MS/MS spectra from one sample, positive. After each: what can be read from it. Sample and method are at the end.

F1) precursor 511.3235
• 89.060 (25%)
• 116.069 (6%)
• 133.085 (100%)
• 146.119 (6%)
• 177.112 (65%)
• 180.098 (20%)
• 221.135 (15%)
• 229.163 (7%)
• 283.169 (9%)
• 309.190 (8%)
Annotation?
Tentative composition C28H47O8+. (p = 0.57). Elutes at 238 s.
Peaks: 309.190 = C14H29O7+

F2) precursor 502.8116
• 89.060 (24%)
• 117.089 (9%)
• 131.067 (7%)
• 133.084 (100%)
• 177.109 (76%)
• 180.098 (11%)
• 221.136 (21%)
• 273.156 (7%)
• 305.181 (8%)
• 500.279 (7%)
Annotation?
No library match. Formula: undetermined. Small ions: 89.060 C4H9O2+. Possible markers: 89.060 (polyethylene glycol unit). Elutes at 239 s.

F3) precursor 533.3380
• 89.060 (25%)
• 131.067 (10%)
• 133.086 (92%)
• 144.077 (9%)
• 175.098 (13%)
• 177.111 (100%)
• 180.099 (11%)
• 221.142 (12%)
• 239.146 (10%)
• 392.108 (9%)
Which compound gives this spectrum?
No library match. Formula: undetermined. Small ions: 89.060 C4H9O2+. Possible markers: 89.060 (polyethylene glycol unit). Elutes at 239 s.

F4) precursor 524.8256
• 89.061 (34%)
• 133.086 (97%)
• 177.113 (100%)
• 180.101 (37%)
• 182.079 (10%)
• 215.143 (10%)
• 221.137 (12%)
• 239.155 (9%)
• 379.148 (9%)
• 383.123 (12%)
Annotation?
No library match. Formula: undetermined. Small ions: 89.061 C4H9O2+. Possible markers: 89.061 (polyethylene glycol unit). Elutes at 241 s.

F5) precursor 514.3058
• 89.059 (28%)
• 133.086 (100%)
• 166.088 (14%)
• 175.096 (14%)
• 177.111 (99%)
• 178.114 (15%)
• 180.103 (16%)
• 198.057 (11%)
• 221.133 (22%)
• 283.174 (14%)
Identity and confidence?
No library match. Formula: undetermined. Small ions: 89.059 C4H9O2+. Possible markers: 89.059 (polyethylene glycol unit). Elutes at 241 s.

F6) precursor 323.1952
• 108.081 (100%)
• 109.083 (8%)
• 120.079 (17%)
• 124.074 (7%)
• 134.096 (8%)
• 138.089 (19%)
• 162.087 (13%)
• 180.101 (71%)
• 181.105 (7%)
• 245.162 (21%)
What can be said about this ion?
Tentative composition C17H27N2O4+. Another ion of the same compound would help confirm this. (p = 0.53). Elutes at 241 s.
Peaks: 108.081 = C7H10N+; 120.079 = C8H10N+; 124.074 = C7H10NO+; 134.096 = C9H12N+; 180.101 = C10H14NO2+; 245.162 = C15H21N2O+ (C2H6O3 lost)

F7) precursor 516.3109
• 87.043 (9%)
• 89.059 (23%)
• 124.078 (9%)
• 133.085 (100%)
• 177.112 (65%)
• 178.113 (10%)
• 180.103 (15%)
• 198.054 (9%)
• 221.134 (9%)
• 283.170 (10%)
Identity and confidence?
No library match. Formula: undetermined. Small ions: 89.059 C4H9O2+, 87.043 C4H7O2+. Possible markers: 89.059 (polyethylene glycol unit). Elutes at 242 s.

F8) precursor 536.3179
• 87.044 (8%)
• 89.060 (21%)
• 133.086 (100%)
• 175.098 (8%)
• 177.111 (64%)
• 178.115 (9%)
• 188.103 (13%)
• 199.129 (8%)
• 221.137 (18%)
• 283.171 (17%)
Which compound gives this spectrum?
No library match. Formula: undetermined. Small ions: 89.060 C4H9O2+, 87.044 C4H7O2+. Possible markers: 89.060 (polyethylene glycol unit). Elutes at 242 s.

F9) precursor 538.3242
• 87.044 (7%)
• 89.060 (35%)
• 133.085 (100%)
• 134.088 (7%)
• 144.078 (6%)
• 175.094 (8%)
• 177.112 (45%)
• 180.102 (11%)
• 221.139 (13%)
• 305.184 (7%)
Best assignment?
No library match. Formula: undetermined. Small ions: 89.060 C4H9O2+, 87.044 C4H7O2+. Possible markers: 89.060 (polyethylene glycol unit). Elutes at 243 s.

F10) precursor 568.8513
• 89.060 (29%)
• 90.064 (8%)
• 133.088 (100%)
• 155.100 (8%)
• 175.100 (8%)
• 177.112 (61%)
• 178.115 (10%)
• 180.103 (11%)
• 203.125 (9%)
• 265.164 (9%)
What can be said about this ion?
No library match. Formula: undetermined. Small ions: 89.060 C4H9O2+. Possible markers: 89.060 (polyethylene glycol unit). Elutes at 245 s.

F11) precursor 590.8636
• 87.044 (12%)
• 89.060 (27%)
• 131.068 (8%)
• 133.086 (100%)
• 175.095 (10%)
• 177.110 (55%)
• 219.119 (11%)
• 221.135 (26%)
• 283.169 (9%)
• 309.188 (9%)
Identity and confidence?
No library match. Formula: undetermined. Small ions: 89.060 C4H9O2+, 87.044 C4H7O2+. Possible markers: 89.060 (polyethylene glycol unit). Elutes at 246 s.

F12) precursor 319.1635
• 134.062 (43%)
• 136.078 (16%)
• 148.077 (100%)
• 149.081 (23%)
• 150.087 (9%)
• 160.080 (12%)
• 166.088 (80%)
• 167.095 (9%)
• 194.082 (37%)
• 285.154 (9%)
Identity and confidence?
Tentative composition C17H23N2O4+. This scan alone may not settle the call. Elutes at 247 s.

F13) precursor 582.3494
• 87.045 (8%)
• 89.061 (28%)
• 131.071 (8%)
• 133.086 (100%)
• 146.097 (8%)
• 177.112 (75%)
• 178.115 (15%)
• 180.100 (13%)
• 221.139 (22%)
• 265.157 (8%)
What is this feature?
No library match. Formula: undetermined. Small ions: 146.097 C10H12N+, 87.045 C4H7O2+. Elutes at 247 s.

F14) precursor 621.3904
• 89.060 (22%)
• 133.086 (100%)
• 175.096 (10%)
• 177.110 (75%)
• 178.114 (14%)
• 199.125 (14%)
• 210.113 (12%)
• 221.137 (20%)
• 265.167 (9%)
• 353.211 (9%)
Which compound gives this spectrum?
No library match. Formula: undetermined. Small ions: 89.060 C4H9O2+. Possible markers: 89.060 (polyethylene glycol unit). Elutes at 247 s.

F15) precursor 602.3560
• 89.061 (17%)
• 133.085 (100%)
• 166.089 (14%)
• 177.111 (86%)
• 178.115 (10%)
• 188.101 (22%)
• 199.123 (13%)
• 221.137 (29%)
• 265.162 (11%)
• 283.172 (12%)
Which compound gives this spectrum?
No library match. Formula: undetermined. Small ions: 89.061 C4H9O2+. Possible markers: 89.061 (polyethylene glycol unit). Elutes at 248 s.

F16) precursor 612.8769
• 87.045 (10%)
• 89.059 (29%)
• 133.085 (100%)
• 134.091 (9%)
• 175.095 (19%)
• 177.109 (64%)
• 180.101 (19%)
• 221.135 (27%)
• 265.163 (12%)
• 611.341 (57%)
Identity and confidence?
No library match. Formula: undetermined. Small ions: 89.059 C4H9O2+, 87.045 C4H7O2+. Possible markers: 89.059 (polyethylene glycol unit). Elutes at 248 s.

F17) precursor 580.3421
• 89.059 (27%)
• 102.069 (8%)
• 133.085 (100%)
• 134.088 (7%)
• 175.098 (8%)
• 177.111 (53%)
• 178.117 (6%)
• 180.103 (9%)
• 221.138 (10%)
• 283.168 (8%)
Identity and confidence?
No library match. Formula: undetermined. Small ions: 89.059 C4H9O2+. Possible markers: 89.059 (polyethylene glycol unit). Elutes at 248 s.

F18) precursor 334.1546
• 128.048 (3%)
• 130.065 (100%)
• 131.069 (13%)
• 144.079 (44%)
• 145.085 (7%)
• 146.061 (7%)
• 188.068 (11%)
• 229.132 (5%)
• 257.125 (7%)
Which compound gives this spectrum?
[M+H]+ of C20H19N3O2; best candidate, uncertain: O=C(O)C(Cc1c[nH]c2ccccc12)NCc1c[nH]c2ccccc12. Likely class: Indoles and derivatives. (p = 0.63). Elutes at 250 s.
Peaks: 130.065 = C9H8N+; 144.079 = C10H10N+; 229.132 = C14H17N2O+
Ranked candidates for C20H19N3O2 [M+H]+: O=C(O)C(Cc1c[nH]c2ccccc12)NCc1c[nH]c2ccccc12, p=63%; none of these, p=37%

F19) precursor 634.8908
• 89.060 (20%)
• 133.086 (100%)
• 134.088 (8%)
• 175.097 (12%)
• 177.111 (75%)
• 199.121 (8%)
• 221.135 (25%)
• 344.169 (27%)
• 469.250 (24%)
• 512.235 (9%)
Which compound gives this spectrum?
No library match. Formula: undetermined. Small ions: 89.060 C4H9O2+. Possible markers: 89.060 (polyethylene glycol unit). Elutes at 251 s.

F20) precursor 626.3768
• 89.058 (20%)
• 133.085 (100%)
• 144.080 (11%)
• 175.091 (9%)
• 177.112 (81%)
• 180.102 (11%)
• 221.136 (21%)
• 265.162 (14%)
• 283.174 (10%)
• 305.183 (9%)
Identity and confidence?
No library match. Formula: undetermined. Small ions: 89.058 C4H9O2+. Possible markers: 89.058 (polyethylene glycol unit). Elutes at 251 s.

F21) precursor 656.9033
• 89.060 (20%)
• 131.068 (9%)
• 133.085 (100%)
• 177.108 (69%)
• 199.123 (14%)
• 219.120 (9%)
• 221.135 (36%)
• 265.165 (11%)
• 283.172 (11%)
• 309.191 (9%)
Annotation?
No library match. Formula: undetermined. Small ions: 89.060 C4H9O2+. Possible markers: 89.060 (polyethylene glycol unit). Elutes at 252 s.

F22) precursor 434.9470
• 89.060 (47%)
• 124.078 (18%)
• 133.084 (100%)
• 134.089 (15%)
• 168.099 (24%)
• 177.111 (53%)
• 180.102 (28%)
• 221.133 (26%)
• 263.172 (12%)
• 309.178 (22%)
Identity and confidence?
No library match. Formula: undetermined. Small ions: 89.060 C4H9O2+. Possible markers: 89.060 (polyethylene glycol unit). Elutes at 252 s.

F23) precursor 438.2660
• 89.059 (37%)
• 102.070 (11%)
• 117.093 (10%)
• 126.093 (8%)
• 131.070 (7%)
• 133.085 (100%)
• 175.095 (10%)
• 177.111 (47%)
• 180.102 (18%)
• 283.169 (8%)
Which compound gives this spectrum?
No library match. Formula: undetermined. Small ions: 89.059 C4H9O2+. Possible markers: 89.059 (polyethylene glycol unit). Elutes at 252 s.

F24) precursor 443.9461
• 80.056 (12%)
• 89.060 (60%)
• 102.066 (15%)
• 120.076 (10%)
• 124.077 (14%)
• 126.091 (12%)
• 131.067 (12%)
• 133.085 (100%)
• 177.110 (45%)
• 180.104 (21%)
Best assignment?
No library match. Formula: undetermined. Small ions: 89.060 C4H9O2+. Possible markers: 89.060 (polyethylene glycol unit). Elutes at 254 s.

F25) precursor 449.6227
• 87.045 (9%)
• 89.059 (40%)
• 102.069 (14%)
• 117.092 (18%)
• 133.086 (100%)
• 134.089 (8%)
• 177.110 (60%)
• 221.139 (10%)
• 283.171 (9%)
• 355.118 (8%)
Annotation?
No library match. Formula: undetermined. Small ions: 117.092 C6H13O2+, 89.059 C4H9O2+, 87.045 C4H7O2+. Possible markers: 89.059 (polyethylene glycol unit). Elutes at 254 s.

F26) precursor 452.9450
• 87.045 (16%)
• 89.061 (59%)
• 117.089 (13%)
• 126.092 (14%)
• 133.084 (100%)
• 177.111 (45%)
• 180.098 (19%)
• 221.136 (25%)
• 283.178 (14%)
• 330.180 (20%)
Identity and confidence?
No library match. Formula: undetermined. Small ions: 126.092 C7H12NO+, 87.045 C4H7O2+. Elutes at 254 s.

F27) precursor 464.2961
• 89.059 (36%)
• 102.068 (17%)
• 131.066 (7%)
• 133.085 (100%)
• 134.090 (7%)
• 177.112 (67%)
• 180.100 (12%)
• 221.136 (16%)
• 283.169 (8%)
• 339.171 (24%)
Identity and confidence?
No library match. Formula: undetermined. Small ions: 89.059 C4H9O2+. Possible markers: 89.059 (polyethylene glycol unit). Elutes at 255 s.

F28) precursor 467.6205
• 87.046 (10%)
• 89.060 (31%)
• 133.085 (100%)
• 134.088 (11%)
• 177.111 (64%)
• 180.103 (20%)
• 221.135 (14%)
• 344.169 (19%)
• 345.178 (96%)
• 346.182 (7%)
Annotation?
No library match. Formula: undetermined. Small ions: 89.060 C4H9O2+. Possible markers: 89.060 (polyethylene glycol unit). Elutes at 256 s.

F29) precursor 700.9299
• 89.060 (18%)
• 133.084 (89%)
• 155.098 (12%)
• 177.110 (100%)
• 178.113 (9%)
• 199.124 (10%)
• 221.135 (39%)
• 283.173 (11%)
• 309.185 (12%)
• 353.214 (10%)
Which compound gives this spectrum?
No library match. Formula: undetermined. Small ions: 89.060 C4H9O2+. Possible markers: 89.060 (polyethylene glycol unit). Elutes at 256 s.

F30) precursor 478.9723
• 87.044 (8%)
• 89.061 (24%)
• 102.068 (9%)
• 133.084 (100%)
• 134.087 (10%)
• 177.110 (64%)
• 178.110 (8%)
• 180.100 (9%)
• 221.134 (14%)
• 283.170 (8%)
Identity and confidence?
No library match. Formula: undetermined. Small ions: 89.061 C4H9O2+, 87.044 C4H7O2+. Possible markers: 89.061 (polyethylene glycol unit). Elutes at 256 s.

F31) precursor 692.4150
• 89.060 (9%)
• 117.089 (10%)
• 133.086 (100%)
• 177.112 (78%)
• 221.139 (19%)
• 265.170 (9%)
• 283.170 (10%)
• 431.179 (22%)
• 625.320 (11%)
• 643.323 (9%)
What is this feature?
Tentative composition C34H62NO13+. (p = 0.52). Elutes at 256 s.
Peaks: 89.060 = C4H9O2+; 133.086 = C6H13O3+; 177.112 = C8H17O4+; 221.139 = C10H21O5+; 283.170 = C19H23O2+

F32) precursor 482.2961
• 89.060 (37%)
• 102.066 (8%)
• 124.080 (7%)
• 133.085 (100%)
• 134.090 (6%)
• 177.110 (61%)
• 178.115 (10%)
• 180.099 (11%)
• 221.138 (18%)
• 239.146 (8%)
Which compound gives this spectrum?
Tentative composition C22H44NO10+. The call may need more than this one scan. (p = 0.59). Elutes at 257 s.
Peaks: 89.060 = C4H9O2+; 133.085 = C6H13O3+; 177.110 = C8H17O4+; 221.138 = C10H21O5+

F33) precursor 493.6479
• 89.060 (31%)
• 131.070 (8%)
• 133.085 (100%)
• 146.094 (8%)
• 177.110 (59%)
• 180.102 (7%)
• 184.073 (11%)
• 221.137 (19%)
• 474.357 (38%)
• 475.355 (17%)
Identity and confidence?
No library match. Formula: undetermined. Small ions: 89.060 C4H9O2+. Possible markers: 89.060 (polyethylene glycol unit). Elutes at 257 s.

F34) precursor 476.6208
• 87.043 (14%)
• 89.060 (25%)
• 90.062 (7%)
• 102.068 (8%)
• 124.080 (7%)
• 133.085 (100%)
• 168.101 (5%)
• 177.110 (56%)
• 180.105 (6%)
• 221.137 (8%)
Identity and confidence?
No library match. Formula: undetermined. Small ions: 89.060 C4H9O2+, 87.043 C4H7O2+. Possible markers: 89.060 (polyethylene glycol unit). Elutes at 257 s.

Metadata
The study covers: Homo sapiens, Bacteria
Mass spectrometer: Orbitrap Fusion
Preparation in this study: Fecal samples; TMT MS3 quantitative proteomics on Orbitrap Fusion; metabolomics by LC-MS/MS on Bruker Maxis qTOF.
Title: UC Severity Multiomics MSV000082094
